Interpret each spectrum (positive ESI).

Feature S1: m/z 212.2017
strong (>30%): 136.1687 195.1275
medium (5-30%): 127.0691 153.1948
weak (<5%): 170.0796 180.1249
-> Ion formula probably C13H26NO+. Much of the strong signal is not assigned to this ion. Eluted at 690 s.

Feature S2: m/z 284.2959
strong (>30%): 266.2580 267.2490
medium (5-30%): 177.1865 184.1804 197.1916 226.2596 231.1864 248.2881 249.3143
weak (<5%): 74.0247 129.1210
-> Ion formula probably C18H38NO+. Much of the strong signal is not assigned to this ion. Eluted at 693 s.

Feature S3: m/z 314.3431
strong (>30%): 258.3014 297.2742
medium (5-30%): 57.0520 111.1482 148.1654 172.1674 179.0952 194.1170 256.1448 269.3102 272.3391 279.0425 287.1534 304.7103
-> Ion formula probably C20H44NO+. A better scan would help confirm this. Much of the strong signal is not assigned to this ion. Eluted at 694 s.

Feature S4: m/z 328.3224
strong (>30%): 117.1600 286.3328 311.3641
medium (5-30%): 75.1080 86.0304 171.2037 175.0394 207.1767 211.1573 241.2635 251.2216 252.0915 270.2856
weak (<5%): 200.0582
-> Ion formula probably C20H42NO2+. Much of the strong signal is not assigned to this ion. Eluted at 694 s.

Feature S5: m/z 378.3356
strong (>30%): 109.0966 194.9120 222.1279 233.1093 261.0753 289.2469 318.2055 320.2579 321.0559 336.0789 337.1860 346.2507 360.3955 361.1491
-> Ion formula C22H45NNaO2+; adduct and structure open. Another ion of the same compound would help confirm this. Much of the strong signal is not assigned to this ion. Eluted at 695 s.

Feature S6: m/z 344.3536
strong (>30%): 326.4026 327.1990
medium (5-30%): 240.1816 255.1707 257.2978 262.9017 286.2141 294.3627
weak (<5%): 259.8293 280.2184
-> Ion formula probably C21H46NO2+. Much of the strong signal is not assigned to this ion. Eluted at 697 s.

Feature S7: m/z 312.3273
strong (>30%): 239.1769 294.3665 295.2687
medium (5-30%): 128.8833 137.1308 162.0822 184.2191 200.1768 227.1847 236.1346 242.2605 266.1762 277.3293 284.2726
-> Ion formula probably C20H42NO+. A better scan would help confirm this. Much of the strong signal is not assigned to this ion. Eluted at 697 s.

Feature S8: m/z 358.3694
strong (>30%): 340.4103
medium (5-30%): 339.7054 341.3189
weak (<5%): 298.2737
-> Ion formula probably C22H48NO2+. Much of the strong signal is not assigned to this ion. Eluted at 699 s.

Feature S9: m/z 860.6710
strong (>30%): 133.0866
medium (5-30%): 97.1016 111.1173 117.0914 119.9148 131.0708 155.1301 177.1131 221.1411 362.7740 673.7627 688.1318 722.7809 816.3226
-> By mass alone: 133.0866 C6H13O3+, 131.0708 C6H11O3+, 117.0914 C6H13O2+. Commonly read as 133.0866 (polyethylene glycol unit), though other structures fit. Eluted at 701 s.

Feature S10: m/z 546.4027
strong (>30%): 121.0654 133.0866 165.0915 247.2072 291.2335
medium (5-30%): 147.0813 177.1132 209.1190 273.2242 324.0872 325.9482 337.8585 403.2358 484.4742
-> Fragments: 291.2335 C19H31O2+, 247.2072 C17H27O+, 165.0915 C10H13O2+, 121.0654 C8H9O+. [M+NH4]+ of C29H52O8; a weak lead is CCCCCCCCCc1ccc(OCCOCCOCCOCCOCCOCCOCCO)cc1 or something close to it. Confidence 0.51. Eluted at 702 s.
Structure candidates for C29H52O8 [M+NH4]+, most likely first: CCCCCCCCCc1ccc(OCCOCCOCCOCCOCCOCCOCCO)cc1 0.21; CCCCCCC(C)(C)c1ccc(OCCOCCOCCOCCOCCOCCOCCO)cc1 0.17; other 0.62

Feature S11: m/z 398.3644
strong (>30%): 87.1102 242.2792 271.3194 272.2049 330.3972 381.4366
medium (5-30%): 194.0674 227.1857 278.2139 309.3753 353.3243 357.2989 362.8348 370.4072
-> Ion formula probably C24H48NO3+. A better scan would help confirm this. Much of the strong signal is not assigned to this ion. Eluted at 705 s.

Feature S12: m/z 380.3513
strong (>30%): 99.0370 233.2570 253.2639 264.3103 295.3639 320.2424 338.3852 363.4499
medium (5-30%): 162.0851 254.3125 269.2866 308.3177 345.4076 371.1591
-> Ion formula probably C22H47NNaO2+. Another ion of the same compound would help confirm this. Much of the strong signal is not assigned to this ion. Eluted at 707 s.

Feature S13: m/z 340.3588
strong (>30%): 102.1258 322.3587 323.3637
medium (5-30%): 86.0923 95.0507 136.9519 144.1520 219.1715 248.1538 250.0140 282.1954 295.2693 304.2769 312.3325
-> Ion formula probably C22H46NO+. A better scan would help confirm this. Much of the strong signal is not assigned to this ion. Eluted at 710 s.

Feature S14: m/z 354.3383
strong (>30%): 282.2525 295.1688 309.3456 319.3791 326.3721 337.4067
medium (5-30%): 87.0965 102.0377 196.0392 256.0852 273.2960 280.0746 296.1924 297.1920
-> Ion formula probably C22H44NO2+. A better scan would help confirm this. Much of the strong signal is not assigned to this ion. Eluted at 710 s.

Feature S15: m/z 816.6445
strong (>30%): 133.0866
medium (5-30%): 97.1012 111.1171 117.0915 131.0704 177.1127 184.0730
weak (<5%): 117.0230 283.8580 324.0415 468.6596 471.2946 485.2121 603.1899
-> Fragments: 177.1127 C8H17O4+, 133.0866 C6H13O3+, 117.0915 C6H13O2+. Likely formula C42H86O13 ([M+NH4]+, ion C42H90NO13+). Confidence 0.88. Eluted at 713 s.
Structure candidates for C42H86O13 [M+NH4]+, most likely first: CCCCCCCCCCCCCCCCCCOCCOCCOCCOCCOCCOCCOCCOCCOCCOCCOCCOCCO 0.49; other 0.51

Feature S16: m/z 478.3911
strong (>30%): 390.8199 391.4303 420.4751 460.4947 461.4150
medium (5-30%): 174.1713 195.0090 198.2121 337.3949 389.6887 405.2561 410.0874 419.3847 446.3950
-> Ion formula probably C29H52NO4+. Much of the strong signal is not assigned to this ion. Eluted at 715 s.

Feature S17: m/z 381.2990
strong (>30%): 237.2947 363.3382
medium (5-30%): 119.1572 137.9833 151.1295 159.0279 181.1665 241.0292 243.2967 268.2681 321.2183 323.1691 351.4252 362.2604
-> Ion formula probably C21H42NaO4+. Another ion of the same compound would help confirm this. Much of the strong signal is not assigned to this ion. Eluted at 717 s.

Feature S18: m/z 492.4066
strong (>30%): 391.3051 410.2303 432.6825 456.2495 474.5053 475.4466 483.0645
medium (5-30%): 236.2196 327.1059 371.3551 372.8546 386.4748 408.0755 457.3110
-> Ion formula probably C30H54NO4+. Much of the strong signal is not assigned to this ion. Eluted at 717 s.

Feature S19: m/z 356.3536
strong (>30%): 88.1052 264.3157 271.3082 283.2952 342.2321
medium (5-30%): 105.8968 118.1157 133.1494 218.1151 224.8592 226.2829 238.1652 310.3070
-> Ion formula C22H46NO2+; adduct and structure open. Much of the strong signal is not assigned to this ion. Eluted at 719 s.

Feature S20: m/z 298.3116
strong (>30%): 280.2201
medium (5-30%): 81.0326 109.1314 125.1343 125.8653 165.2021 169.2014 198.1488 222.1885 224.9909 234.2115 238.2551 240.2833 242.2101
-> Ion formula C19H40NO+; adduct and structure open. Much of the strong signal is not assigned to this ion. Eluted at 720 s.

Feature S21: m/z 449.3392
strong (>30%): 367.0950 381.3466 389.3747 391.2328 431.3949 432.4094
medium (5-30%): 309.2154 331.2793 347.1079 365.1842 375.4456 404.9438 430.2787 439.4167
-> Ion formula probably C26H45N2O4+. A better scan would help confirm this. Much of the strong signal is not assigned to this ion. Eluted at 721 s.

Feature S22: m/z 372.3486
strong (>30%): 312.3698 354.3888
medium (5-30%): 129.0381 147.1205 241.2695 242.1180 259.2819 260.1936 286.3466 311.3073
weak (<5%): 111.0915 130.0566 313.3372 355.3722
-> Ion formula probably C22H46NO3+. Much of the strong signal is not assigned to this ion. Eluted at 722 s.

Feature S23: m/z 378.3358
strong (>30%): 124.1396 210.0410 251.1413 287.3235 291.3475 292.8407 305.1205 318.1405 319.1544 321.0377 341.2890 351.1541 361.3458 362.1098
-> Ion formula C22H45NNaO2+; adduct and structure open. Another ion of the same compound would help confirm this. Much of the strong signal is not assigned to this ion. Eluted at 722 s.

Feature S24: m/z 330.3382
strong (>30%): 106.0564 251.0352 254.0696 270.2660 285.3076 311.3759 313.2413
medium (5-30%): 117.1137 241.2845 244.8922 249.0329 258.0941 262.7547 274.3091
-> Ion formula probably C20H44NO2+. Much of the strong signal is not assigned to this ion. Eluted at 726 s.

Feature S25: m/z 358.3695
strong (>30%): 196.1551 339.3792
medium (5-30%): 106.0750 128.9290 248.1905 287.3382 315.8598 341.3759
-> Ion formula probably C22H48NO2+. Much of the strong signal is not assigned to this ion. Eluted at 729 s.

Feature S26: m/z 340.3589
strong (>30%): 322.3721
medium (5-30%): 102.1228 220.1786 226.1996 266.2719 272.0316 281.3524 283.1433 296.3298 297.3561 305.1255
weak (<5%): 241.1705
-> Ion formula probably C22H46NO+. A better scan would help confirm this. Much of the strong signal is not assigned to this ion. Eluted at 732 s.

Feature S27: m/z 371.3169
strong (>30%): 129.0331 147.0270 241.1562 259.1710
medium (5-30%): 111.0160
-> Ion formula C22H43O4+; adduct and structure open. A better scan would help confirm this. Much of the strong signal is not assigned to this ion. Eluted at 737 s.

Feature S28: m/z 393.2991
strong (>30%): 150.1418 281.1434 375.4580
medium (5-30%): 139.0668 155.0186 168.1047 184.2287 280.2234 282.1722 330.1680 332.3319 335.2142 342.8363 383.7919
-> Ion formula C22H42NaO4+; adduct and structure open. Another ion of the same compound would help confirm this. Much of the strong signal is not assigned to this ion. Eluted at 737 s.

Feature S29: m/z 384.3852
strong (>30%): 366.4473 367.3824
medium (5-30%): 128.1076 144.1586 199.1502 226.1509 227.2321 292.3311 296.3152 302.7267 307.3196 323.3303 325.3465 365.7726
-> Ion formula probably C24H50NO2+. Much of the strong signal is not assigned to this ion. Eluted at 742 s.

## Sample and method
Sample origin: Homo sapiens
Acquired on: LTQ Orbitrap Velos
Sample metadata: material: cells; strain: HEK293T; time: 48 h; treatment: viral protein NSP13 plasmid
Dataset: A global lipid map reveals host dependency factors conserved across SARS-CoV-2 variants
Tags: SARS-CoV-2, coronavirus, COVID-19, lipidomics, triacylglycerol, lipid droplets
